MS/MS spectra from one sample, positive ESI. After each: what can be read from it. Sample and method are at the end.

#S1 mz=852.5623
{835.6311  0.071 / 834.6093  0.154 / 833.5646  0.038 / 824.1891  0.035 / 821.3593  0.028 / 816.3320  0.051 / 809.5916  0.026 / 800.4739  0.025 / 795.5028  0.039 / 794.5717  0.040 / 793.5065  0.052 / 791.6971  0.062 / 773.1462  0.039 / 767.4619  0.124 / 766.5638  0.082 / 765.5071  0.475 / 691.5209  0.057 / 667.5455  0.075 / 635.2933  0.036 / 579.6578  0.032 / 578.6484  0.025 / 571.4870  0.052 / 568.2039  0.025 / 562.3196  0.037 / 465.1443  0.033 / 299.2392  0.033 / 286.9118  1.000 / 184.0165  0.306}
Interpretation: Tentative composition C43H83NO13P+. Another ion of the same compound would help confirm this. Retention time: 905 s.

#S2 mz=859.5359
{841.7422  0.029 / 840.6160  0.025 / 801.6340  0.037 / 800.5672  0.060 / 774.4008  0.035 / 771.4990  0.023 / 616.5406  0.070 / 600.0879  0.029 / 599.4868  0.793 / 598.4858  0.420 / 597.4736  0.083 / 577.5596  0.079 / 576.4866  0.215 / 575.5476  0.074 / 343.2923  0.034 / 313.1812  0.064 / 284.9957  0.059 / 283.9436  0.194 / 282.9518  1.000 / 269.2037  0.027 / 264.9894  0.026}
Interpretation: Tentative composition C45H80O13P+. A better scan would help confirm this. Retention time: 906 s.

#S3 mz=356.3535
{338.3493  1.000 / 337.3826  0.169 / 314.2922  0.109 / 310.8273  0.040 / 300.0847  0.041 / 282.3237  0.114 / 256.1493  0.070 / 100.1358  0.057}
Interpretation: Tentative composition C22H46NO2+. Some main peaks are unassigned, so the spectrum may be mixed. Retention time: 910 s.

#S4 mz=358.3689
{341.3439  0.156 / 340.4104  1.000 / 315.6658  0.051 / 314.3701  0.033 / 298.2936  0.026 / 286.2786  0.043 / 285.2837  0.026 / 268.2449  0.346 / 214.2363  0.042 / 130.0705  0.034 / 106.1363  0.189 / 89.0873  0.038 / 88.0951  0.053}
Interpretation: Composition C22H48NO2+; not identified further. Some main peaks are unassigned, so the spectrum may be mixed. Retention time: 913 s.

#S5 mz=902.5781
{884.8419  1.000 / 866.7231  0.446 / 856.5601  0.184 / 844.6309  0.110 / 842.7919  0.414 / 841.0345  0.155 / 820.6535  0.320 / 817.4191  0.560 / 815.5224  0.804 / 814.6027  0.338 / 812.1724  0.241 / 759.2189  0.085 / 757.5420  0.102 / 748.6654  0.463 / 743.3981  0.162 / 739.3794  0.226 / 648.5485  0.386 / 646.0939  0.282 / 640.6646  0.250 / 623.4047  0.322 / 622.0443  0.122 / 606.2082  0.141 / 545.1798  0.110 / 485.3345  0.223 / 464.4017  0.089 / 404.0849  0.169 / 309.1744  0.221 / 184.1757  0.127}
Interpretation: Tentative composition C47H85NO13P+. A better scan would help confirm this. Retention time: 914 s.

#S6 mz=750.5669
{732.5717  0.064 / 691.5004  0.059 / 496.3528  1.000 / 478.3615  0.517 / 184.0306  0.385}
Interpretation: Tentative composition C40H81NO9P+. A better scan would help confirm this. Retention time: 918 s.

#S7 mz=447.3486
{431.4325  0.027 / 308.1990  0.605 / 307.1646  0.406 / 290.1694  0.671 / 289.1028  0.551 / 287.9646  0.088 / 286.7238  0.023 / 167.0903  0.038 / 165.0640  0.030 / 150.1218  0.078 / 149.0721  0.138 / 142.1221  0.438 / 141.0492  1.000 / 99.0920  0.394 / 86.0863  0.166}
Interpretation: Tentative composition C28H47O4+. A better scan would help confirm this. Some main peaks are unassigned, so the spectrum may be mixed. Retention time: 921 s.

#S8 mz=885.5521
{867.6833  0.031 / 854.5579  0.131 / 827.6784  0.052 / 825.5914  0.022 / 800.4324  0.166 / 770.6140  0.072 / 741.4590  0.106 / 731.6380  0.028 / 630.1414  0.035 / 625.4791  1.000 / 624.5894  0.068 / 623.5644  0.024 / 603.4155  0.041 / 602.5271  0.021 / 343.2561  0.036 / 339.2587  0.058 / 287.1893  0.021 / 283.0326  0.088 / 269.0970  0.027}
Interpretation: Tentative composition C47H82O13P+. A better scan would help confirm this. Retention time: 928 s.

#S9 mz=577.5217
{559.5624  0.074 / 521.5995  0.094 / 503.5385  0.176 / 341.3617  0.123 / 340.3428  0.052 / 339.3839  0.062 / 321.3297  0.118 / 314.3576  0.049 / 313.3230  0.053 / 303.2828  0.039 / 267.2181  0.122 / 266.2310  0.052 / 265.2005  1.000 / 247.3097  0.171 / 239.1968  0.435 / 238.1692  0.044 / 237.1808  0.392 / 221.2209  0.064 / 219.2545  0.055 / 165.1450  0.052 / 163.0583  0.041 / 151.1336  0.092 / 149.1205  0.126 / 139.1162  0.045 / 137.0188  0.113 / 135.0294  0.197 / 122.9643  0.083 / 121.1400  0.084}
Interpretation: Composition C37H69O4+; not identified further. A better scan would help confirm this. Some main peaks are unassigned, so the spectrum may be mixed. Retention time: 931 s.

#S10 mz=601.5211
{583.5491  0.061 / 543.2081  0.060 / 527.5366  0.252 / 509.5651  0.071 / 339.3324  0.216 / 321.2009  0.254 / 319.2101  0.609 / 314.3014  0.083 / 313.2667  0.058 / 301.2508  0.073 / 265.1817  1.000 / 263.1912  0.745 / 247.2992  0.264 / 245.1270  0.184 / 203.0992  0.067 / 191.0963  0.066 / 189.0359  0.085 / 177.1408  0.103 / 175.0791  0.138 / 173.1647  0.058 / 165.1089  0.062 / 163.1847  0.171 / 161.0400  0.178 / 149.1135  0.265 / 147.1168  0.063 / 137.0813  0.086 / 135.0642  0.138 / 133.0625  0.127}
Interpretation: Tentative composition C39H69O4+. A better scan would help confirm this. Some main peaks are unassigned, so the spectrum may be mixed. Retention time: 933 s.

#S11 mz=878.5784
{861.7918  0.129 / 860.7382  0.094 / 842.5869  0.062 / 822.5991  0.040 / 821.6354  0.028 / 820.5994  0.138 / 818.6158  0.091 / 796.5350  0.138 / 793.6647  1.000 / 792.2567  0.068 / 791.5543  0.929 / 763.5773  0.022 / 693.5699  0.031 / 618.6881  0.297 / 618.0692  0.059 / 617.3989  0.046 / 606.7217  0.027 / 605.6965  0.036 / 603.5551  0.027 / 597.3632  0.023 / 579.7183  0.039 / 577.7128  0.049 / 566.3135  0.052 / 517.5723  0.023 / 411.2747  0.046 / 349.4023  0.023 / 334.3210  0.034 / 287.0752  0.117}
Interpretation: Tentative composition C45H85NO13P+. A better scan would help confirm this. Some main peaks are unassigned, so the spectrum may be mixed. Retention time: 936 s.

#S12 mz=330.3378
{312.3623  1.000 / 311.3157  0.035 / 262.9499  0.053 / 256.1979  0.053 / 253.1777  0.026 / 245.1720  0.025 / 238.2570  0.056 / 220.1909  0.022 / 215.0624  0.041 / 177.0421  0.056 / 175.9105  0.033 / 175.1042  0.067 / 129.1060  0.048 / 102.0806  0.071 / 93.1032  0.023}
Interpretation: Tentative composition C20H44NO2+. Some main peaks are unassigned, so the spectrum may be mixed. Retention time: 937 s.

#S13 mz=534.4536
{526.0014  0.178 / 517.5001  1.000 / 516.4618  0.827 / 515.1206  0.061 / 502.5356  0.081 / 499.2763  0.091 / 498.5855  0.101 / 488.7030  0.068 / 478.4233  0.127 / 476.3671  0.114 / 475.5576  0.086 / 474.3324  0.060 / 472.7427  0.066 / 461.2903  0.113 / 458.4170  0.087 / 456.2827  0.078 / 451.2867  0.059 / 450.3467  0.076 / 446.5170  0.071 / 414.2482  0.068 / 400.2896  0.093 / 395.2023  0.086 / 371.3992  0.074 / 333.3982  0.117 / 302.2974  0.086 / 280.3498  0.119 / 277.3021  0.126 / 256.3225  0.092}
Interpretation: Tentative composition C33H60NO4+. A better scan would help confirm this. Some main peaks are unassigned, so the spectrum may be mixed. Retention time: 937 s.

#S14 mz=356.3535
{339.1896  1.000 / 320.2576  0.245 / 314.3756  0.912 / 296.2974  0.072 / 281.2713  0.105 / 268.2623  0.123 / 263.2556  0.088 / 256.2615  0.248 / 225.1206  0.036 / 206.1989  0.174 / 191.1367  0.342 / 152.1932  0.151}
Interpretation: Composition C22H46NO2+; not identified further. Some main peaks are unassigned, so the spectrum may be mixed. Retention time: 940 s.

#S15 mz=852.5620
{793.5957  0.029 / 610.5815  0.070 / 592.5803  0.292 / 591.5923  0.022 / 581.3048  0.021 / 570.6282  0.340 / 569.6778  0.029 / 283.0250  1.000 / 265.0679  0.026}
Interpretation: Tentatively the lipid PI 34:2 (C43H79O13P, [M+NH4]+). A better scan would help confirm this. Retention time: 941 s.

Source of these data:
Organism: Homo sapiens
Acquired on: LTQ Orbitrap Velos
Study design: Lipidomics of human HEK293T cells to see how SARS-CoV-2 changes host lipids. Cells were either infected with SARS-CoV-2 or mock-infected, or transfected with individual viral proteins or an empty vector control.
This injection: time: 48 h; strain: HEK293T; treatment: viral protein orf7b plasmid; material: cells
Project: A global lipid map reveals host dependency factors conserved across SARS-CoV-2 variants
